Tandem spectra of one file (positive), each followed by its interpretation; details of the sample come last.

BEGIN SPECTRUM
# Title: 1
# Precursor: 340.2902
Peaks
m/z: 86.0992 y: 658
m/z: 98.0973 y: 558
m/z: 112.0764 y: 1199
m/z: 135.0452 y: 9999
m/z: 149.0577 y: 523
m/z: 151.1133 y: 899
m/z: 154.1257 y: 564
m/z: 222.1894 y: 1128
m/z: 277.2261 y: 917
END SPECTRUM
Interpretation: Low-mass fragments fit 151.1133 C10H15O+, 98.0973 C6H12N+. Observed at 7.4 min.

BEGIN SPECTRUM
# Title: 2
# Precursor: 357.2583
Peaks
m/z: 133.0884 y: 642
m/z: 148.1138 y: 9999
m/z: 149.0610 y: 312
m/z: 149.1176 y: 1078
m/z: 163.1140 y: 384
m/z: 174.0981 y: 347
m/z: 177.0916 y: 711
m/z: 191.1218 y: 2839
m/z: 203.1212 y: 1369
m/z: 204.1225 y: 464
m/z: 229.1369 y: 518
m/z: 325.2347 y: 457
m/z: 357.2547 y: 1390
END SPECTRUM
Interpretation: Tentative formulas, best first: C19H37N2O2S+ 0.46. Observed at 7.5 min.

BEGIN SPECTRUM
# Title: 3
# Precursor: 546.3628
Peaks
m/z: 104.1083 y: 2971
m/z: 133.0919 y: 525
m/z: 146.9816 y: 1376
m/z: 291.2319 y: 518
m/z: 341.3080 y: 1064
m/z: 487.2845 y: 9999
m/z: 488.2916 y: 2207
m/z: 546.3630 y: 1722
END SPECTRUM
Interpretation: Precursor loses C3H9N to 487.2845. Low-mass fragments fit 104.1083 C5H14NO+. Commonly read as 104.1083 (choline), though other structures fit. Observed at 7.7 min.

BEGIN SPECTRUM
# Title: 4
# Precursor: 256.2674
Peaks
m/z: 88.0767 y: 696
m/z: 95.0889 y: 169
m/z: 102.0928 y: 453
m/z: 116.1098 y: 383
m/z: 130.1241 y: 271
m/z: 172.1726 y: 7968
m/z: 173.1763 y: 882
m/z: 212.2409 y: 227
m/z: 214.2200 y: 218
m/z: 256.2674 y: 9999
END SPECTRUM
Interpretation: Low-mass fragments fit 102.0928 C5H12NO+, 88.0767 C4H10NO+. Observed at 7.7 min.

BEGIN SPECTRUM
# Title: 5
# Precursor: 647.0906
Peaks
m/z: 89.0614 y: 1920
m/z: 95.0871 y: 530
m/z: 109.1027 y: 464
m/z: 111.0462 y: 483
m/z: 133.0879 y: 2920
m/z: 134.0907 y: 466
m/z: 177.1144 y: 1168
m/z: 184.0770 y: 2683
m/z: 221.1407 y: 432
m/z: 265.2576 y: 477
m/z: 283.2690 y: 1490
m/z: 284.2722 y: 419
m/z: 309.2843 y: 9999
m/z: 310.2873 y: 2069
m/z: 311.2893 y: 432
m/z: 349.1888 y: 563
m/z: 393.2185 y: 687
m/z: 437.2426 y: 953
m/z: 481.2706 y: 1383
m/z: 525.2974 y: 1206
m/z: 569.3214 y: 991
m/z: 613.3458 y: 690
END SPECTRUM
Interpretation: Low-mass fragments fit 95.0871 C7H11+, 89.0614 C4H9O2+. Commonly read as 89.0614 (polyethylene glycol unit), though other structures fit. Observed at 8.0 min.

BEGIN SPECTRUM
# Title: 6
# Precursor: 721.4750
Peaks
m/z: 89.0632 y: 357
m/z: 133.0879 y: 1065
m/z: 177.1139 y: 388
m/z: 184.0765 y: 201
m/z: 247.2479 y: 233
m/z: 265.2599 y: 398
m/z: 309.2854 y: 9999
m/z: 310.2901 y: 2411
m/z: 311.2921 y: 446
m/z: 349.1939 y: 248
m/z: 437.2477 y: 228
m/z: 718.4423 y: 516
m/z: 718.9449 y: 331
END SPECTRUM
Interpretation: Tentative composition C41H70O8P+. This scan alone may not settle the call. Much of the strong signal is not assigned to this ion. Observed at 8.3 min.

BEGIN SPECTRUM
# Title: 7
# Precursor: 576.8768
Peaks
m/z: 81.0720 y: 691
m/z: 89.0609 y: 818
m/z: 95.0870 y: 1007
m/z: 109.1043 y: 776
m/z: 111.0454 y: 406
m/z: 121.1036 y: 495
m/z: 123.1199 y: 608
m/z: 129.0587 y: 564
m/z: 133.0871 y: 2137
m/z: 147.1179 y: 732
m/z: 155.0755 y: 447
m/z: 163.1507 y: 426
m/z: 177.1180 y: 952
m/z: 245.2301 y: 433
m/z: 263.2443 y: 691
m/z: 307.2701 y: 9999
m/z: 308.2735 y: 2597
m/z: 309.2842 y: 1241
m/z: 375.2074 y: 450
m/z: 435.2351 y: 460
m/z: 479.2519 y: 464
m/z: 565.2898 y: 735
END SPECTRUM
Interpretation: Low-mass fragments fit 95.0870 C7H11+, 89.0609 C4H9O2+. Observed at 8.3 min.

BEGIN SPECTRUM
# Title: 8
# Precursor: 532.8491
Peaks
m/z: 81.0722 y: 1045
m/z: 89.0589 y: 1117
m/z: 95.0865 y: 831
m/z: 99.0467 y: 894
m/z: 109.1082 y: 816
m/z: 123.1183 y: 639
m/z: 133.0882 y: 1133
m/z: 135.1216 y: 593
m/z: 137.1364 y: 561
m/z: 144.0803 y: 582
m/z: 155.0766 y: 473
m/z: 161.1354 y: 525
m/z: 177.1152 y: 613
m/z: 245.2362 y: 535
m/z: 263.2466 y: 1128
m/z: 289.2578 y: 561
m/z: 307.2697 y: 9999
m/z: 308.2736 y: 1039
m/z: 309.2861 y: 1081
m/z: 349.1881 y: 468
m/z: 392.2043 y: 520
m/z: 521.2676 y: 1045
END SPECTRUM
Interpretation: Low-mass fragments fit 123.1183 C9H15+, 95.0865 C7H11+, 89.0589 C4H9O2+. Observed at 8.4 min.

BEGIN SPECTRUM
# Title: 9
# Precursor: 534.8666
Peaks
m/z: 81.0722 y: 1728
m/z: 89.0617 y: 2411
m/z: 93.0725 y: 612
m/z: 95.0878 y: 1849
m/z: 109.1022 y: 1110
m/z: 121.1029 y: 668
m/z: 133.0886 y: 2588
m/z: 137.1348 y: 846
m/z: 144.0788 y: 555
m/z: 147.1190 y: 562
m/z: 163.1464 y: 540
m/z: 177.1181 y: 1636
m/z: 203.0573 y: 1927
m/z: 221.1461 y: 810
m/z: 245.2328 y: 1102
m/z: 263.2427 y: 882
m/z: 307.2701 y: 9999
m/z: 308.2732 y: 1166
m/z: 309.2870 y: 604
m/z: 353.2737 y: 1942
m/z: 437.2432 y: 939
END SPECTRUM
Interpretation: Low-mass fragments fit 121.1029 C9H13+, 109.1022 C8H13+. Observed at 8.4 min.

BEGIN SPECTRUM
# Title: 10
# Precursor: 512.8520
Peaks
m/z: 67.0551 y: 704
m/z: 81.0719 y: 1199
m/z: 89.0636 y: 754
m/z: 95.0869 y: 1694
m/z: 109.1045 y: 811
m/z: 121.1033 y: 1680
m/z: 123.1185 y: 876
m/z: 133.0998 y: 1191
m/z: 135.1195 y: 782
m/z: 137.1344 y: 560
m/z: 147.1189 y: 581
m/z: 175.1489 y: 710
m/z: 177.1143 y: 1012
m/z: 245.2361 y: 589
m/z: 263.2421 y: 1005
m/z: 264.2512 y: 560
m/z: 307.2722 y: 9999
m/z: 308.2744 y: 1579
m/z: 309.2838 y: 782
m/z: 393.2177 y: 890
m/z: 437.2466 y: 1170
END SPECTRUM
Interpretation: Low-mass fragments fit 123.1185 C9H15+, 95.0869 C7H11+, 67.0551 C5H7+. Observed at 8.4 min.

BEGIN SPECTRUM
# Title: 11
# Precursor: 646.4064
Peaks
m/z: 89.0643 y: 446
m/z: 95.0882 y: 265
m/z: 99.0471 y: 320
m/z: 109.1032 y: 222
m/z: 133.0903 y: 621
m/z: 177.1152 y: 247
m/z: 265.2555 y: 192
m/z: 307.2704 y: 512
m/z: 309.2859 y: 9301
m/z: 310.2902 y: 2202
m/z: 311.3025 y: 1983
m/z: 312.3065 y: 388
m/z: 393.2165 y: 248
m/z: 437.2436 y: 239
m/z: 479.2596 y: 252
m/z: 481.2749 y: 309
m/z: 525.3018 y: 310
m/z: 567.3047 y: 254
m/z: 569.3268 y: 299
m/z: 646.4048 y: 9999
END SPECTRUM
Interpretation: Tentative composition C33H61NO9P+. This scan alone may not settle the call. Much of the strong signal is not assigned to this ion. Observed at 8.6 min.

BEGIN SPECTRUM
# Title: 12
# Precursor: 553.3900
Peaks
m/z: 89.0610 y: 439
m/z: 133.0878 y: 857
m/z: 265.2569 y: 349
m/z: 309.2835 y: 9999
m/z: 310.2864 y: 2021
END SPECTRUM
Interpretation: Tentative composition C35H53O5+. This scan alone may not settle the call. Much of the strong signal is not assigned to this ion. Observed at 8.7 min.

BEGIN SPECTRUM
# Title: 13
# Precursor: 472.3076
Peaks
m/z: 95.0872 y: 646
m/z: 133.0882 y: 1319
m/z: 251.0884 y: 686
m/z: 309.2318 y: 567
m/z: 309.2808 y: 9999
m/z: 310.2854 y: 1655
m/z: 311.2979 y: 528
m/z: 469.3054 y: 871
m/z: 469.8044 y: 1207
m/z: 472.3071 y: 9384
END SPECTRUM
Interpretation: Tentative formulas, best first: C28H42NO5+ 0.19. Low-mass fragments fit 95.0872 C7H11+. Observed at 8.9 min.

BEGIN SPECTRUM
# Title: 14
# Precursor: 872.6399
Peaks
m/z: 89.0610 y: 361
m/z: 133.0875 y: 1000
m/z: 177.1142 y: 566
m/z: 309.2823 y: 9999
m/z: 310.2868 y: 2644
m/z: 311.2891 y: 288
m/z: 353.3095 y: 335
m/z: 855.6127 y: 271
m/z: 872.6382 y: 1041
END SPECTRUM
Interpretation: C44H90NO15+; most likely C44H86O15 as [M+NH4]+. No structure assigned. Much of the strong signal is not assigned to this ion. Observed at 8.9 min.

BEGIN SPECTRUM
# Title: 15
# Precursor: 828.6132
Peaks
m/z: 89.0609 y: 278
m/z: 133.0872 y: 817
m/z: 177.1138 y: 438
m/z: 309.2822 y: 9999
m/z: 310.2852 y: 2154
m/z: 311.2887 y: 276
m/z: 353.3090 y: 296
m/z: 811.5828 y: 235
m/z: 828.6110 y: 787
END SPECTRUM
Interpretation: Tentative composition C42H86NO14+. This scan alone may not settle the call. Much of the strong signal is not assigned to this ion. Observed at 8.9 min.

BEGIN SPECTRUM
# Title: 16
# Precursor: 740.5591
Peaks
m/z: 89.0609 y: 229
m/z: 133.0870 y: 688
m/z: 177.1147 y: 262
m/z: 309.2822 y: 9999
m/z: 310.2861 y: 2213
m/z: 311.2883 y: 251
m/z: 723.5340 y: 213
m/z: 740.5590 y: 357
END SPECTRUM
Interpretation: Tentative composition C38H78NO12+. This scan alone may not settle the call. Much of the strong signal is not assigned to this ion. Observed at 8.9 min.

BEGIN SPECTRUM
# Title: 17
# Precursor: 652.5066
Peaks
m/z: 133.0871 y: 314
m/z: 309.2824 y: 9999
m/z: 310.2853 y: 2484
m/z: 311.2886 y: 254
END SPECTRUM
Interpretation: Tentative composition C34H70NO10+. This scan alone may not settle the call. Much of the strong signal is not assigned to this ion. Observed at 9.0 min.

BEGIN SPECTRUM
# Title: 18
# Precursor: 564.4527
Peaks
m/z: 309.2819 y: 9999 id: C20H37O2+
m/z: 310.2859 y: 2165
m/z: 311.2897 y: 251
END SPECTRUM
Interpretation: [M+NH4]+ of C30H58O8; probably CCCCCCCCC=CCCCCCCCC(=O)OCCOCCOCCOCCOCCOCCO or a near isomer. Likely class: Fatty Acyls. Observed at 9.0 min.
Candidates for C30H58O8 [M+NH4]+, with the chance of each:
72% CCCCCCCCC=CCCCCCCCC(=O)OCCOCCOCCOCCOCCOCCO
28% something else

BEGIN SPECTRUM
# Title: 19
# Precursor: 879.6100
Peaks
m/z: 89.0601 y: 147 id: C4H9O2+
m/z: 133.0843 y: 177 id: C6H13O3+
m/z: 177.1136 y: 198 id: C8H17O4+
m/z: 305.9819 y: 185
m/z: 309.2815 y: 1025 id: C20H37O2+
m/z: 310.2877 y: 295
m/z: 311.2992 y: 864
m/z: 312.3002 y: 976
m/z: 577.5259 y: 494
m/z: 585.4143 y: 134 id: C29H61O11+
m/z: 605.5567 y: 195
m/z: 634.5127 y: 145
m/z: 875.5742 y: 429
m/z: 876.5748 y: 402
m/z: 877.5811 y: 379
m/z: 879.6113 y: 9999
END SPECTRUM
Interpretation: Tentative composition C44H88NaO15+. This ion alone may not settle the call. Observed at 9.4 min.

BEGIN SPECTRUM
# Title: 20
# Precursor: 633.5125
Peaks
m/z: 183.1752 y: 468 id: C12H23O+
m/z: 355.2872 y: 1124 id: C21H39O4+
m/z: 356.2923 y: 390
m/z: 377.2675 y: 509 id: C21H38NaO4+
m/z: 383.3133 y: 475
m/z: 384.3218 y: 258
m/z: 411.3534 y: 397
m/z: 433.3328 y: 305 id: C25H46NaO4+
m/z: 439.3889 y: 645 id: C29H52NaO+ (loss of C8H18O5)
m/z: 461.3562 y: 353 id: C27H50NaO4+ (loss of C10H20O2)
m/z: 467.4080 y: 516
m/z: 495.4453 y: 662 id: C31H59O4+ (loss of C6H11NaO2)
m/z: 630.4208 y: 329
m/z: 633.5101 y: 9999 id: C37H70NaO6+ precursor
END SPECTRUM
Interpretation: Tentative composition C37H70NaO6+. Observed at 9.5 min.

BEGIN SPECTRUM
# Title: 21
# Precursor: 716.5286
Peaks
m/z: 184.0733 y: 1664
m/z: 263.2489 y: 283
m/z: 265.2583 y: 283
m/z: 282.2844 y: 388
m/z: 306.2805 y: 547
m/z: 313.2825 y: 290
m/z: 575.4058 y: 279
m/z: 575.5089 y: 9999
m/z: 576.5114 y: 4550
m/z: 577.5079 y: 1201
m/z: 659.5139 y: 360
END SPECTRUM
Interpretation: Tentative composition C39H75NO8P+. This scan alone may not settle the call. Observed at 9.5 min.

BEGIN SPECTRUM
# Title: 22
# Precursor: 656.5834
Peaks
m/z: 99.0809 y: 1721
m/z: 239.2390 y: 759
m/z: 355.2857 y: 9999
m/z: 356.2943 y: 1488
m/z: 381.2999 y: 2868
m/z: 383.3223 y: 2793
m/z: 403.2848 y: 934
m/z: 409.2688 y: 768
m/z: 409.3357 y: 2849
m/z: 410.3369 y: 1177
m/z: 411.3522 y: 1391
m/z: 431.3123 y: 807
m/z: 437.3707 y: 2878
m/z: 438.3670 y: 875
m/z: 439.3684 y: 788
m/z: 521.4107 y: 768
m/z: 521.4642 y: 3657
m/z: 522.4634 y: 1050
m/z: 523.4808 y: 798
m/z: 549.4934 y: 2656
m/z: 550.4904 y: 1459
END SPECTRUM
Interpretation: C39H78NO6+; most likely C39H74O6 as [M+NH4]+. No structure assigned. Observed at 10.5 min.

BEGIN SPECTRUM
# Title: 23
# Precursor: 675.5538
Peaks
m/z: 397.3347 y: 707 id: C24H45O4+
m/z: 411.3465 y: 541
m/z: 419.3103 y: 718 id: C24H44NaO4+
m/z: 433.3274 y: 301 id: C25H46NaO4+
m/z: 565.5148 y: 481
m/z: 587.5037 y: 325
m/z: 673.5331 y: 555
m/z: 675.5546 y: 9999 id: C40H76NaO6+ precursor
END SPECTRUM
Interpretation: C40H76NaO6+; most likely C40H76O6 as [M+Na]+. No structure assigned. Likely class: Glycerolipids. This scan alone may not settle the call. Observed at 13.1 min.

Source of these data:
Source given for the study: food metagenome
Acquired on: maXis
Run details: material: food; extract: ethanol-water; method: C18 reverse phase, positive ESI, maXis Impact HD
Title: GFOP - Food - Plate1-26;28
Keywords: Food, Global FoodOmics, GFOP, Beverage
MassIVE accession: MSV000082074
